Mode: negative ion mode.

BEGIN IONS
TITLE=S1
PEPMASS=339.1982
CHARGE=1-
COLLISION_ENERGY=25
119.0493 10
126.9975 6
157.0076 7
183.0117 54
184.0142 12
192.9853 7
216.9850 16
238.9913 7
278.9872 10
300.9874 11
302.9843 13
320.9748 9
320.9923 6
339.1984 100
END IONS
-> Formula candidates: C19H31O3S- (23% of fragment height). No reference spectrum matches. Observed at 14.5 min.

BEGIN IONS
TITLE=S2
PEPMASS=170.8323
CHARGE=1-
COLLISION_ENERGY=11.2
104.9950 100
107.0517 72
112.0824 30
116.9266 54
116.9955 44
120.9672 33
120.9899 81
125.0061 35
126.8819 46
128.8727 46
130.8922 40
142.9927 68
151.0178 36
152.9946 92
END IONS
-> Likely inorganic or metal-containing ion. This scan alone may not settle the call. Confidence 0.78. Observed at 14.8 min.

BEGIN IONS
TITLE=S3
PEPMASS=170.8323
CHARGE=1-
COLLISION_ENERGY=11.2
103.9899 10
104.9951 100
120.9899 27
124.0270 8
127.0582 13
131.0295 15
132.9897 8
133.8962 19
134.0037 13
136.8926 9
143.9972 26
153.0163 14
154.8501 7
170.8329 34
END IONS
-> Likely inorganic or metal-containing ion. This scan alone may not settle the call. Confidence 0.78. Observed at 15.6 min.

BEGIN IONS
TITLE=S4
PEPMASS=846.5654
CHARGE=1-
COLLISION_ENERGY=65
168.0408 100 C4H11NO4P-
169.0452 8
224.0678 9 C7H15NO5P-
255.2304 6 C16H31O2-
279.2321 9 C18H31O2-
281.2483 7
283.2629 85 C18H35O2-
284.2406 6
284.2665 30
285.2652 6
303.2285 13
304.2344 10
305.2451 45 C20H33O2-
306.2495 12
END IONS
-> Tentatively the lipid PC 40:7;O (C48H82NO9P, [M-H]-). Confidence 0.67. Observed at 11.3 min.

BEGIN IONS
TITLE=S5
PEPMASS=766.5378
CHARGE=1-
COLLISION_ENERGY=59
168.0413 100 C4H11NO4P-
169.0456 7
196.0353 7 C5H11NO5P-
253.2153 38 C16H29O2-
254.2190 8
255.2309 62 C16H31O2-
256.2323 10
279.2308 15 C18H31O2-
281.2452 16 C18H33O2-
282.2500 6
283.2580 23
303.2325 21
304.2396 8
305.2414 8
END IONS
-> Tentatively CCCCCC=CCC=CCC=CCC=CCCCC(=O)OC(COC(=O)CCCCCCCCCCCCCCC)COP(=O)(O)OCCN(C)C or a related isomer (C43H78NO8P, [M-H]-). Class: Glycerophospholipids. Confidence 0.52. Observed at 10.9 min.
Candidates for C43H78NO8P [M-H]-, with the chance of each: CCCCCC=CCC=CCC=CCC=CCCCC(=O)OC(COC(=O)CCCCCCCCCCCCCCC)COP(=O)(O)OCCN(C)C (0.04); CCCCCC=CCC=CCC=CCCCCCCC(=O)OCC(COP(=O)(O)OCCN(C)C)OC(=O)CCCCCCCC=CCCCCCC (0.04); CCC=CCC=CCC=CCCCCCCCC(=O)OCC(COP(=O)(O)OCCN(C)C)OC(=O)CCCCCCCC=CCCCCCCCC (0.04); not listed (0.88)

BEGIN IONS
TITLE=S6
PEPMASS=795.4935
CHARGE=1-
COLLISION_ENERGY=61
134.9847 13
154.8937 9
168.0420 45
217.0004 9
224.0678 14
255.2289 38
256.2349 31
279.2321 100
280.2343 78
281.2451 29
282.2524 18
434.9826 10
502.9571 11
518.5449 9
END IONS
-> No confident formula. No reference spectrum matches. Observed at 10.8 min.

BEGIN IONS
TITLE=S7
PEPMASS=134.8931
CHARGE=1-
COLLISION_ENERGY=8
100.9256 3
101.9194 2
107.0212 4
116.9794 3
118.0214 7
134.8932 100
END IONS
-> Likely inorganic or metal-containing ion. This scan alone may not settle the call. Confidence 0.76. Observed at 14.8 min.

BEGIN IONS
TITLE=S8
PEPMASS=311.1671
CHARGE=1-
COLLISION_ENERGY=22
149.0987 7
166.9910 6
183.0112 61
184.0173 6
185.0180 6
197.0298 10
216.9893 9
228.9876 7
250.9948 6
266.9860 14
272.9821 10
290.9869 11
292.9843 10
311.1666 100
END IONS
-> Ion C17H27O3S-, likely [M-H]- of C17H28O3S; structure open. Observed at 12.9 min.

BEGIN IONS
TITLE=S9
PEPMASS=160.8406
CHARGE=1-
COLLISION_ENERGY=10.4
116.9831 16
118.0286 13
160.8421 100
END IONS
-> Likely inorganic or metal-containing ion. This scan alone may not settle the call. Confidence 0.78. Observed at 18.2 min.

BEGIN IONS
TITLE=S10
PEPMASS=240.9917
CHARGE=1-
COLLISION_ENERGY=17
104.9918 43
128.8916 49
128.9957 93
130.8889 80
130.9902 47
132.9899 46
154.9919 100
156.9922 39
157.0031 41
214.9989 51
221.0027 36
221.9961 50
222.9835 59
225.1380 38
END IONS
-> Losses from the precursor: C3H2O3 to 154.9919. No confident formula. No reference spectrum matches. Observed at 13.3 min.

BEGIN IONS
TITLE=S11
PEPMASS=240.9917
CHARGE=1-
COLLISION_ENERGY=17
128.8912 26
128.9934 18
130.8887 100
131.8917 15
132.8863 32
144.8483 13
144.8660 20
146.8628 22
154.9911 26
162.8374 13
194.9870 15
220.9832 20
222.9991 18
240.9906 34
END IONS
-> Losses from the precursor: CH2O2 to 194.9870, C3H2O3 to 154.9911. No confident formula. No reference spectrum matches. Observed at 16.7 min.

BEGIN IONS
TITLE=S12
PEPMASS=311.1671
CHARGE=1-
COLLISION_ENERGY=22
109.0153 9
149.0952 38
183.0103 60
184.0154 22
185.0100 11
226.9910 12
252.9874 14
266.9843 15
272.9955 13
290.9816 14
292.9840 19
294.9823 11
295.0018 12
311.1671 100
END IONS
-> Best ion formula, uncertain: C17H27O3S-. This scan alone may not settle the call. Observed at 12.6 min.

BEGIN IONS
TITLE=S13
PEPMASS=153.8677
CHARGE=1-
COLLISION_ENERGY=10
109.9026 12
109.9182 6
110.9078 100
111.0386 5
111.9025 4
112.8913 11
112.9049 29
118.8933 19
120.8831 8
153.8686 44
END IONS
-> Likely inorganic or metal-containing ion. Confidence 0.80. Observed at 16.6 min.

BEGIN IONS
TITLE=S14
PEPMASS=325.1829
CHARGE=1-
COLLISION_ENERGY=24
118.9970 7
183.0108 63 C8H7O3S-
184.0153 12
185.0222 6
198.0334 7 C9H10O3S-•
212.9937 6
238.0490 12
240.9864 11
242.9863 7
252.9928 6
278.9742 8
286.9888 6
304.9838 6
325.1836 100 precursor
END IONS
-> Best ion formula, uncertain: C18H29O3S-. Confidence 0.66. Observed at 15.3 min.
Candidates for C18H30O3S [M-H]-, with the chance of each: Dodecylbenzenesulfonic acid, CCCCCCCCCCCCc1ccc(S(=O)(=O)O)cc1 (0.19); 2-dodecylbenzenesulfonic acid, CCCCCCCCCCCCc1ccccc1S(=O)(=O)O (0.07); 4-dodecan-3-ylbenzenesulfonic acid, CCCCCCCCCC(CC)c1ccc(S(=O)(=O)O)cc1 (0.07); not listed (0.67)

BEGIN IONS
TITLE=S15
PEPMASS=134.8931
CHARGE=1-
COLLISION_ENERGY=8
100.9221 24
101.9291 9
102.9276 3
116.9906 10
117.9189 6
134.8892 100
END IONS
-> Likely inorganic or metal-containing ion. This scan alone may not settle the call. Confidence 0.78. Observed at 15.5 min.

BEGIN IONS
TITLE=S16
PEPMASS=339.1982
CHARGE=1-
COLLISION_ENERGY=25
183.0112 68 C8H7O3S-
184.0172 17
197.0221 5
204.9884 6
216.9897 10
217.9822 5
236.9937 5
254.9857 7
255.0033 7
256.9865 6
298.9563 5
300.9886 5
302.9789 8
339.1981 100 precursor
END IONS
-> Ion C19H31O3S-, likely [M-H]- of C19H32O3S; structure open. Confidence 0.78. Observed at 12.1 min.
Candidates for C19H32O3S [M-H]-, with the chance of each: 4-tridecylbenzenesulfonic acid, CCCCCCCCCCCCCc1ccc(S(=O)(=O)O)cc1 (0.32); 4-tridecan-3-ylbenzenesulfonic acid, CCCCCCCCCCC(CC)c1ccc(S(=O)(=O)O)cc1 (0.03); not listed (0.65)

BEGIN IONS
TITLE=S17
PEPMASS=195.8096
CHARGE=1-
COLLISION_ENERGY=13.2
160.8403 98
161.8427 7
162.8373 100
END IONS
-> Likely inorganic or metal-containing ion. Confidence 0.80. Observed at 22.5 min.

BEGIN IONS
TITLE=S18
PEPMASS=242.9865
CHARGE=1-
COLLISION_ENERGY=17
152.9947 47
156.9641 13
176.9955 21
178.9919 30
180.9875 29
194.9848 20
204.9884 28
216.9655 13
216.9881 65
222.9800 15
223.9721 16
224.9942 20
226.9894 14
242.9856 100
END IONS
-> Losses from the precursor: HF to 222.9800. No confident formula. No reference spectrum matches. Observed at 14.7 min.

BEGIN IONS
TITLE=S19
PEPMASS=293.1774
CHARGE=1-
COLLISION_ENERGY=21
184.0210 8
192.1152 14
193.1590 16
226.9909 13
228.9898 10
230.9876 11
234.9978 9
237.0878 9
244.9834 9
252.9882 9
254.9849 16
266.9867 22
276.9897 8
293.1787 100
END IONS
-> No confident formula. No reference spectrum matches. Observed at 13.5 min.

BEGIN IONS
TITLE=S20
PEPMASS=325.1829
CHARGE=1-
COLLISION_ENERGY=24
119.0472 7
149.0961 11 C10H13O-
183.0111 58 C8H7O3S-
184.0199 7
185.0052 7
197.0244 9
223.0107 5
242.9863 7
278.9771 7
288.9869 10
304.9788 8
305.9918 5
306.9780 5
325.1806 100 precursor
END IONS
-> Ion C18H29O3S-, likely [M-H]- of C18H30O3S; structure open. Confidence 0.89. Observed at 11.9 min.
Candidates for C18H30O3S [M-H]-, with the chance of each: Dodecylbenzenesulfonic acid, CCCCCCCCCCCCc1ccc(S(=O)(=O)O)cc1 (0.24); 4-dodecan-3-ylbenzenesulfonic acid, CCCCCCCCCC(CC)c1ccc(S(=O)(=O)O)cc1 (0.11); 2-dodecylbenzenesulfonic acid, CCCCCCCCCCCCc1ccccc1S(=O)(=O)O (0.05); not listed (0.60)

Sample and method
Organism or sample type: Homo sapiens
Acquired on: Agilent 6550 QTOF
Material: follicular fluid
Method: RPLC negative mode
Sample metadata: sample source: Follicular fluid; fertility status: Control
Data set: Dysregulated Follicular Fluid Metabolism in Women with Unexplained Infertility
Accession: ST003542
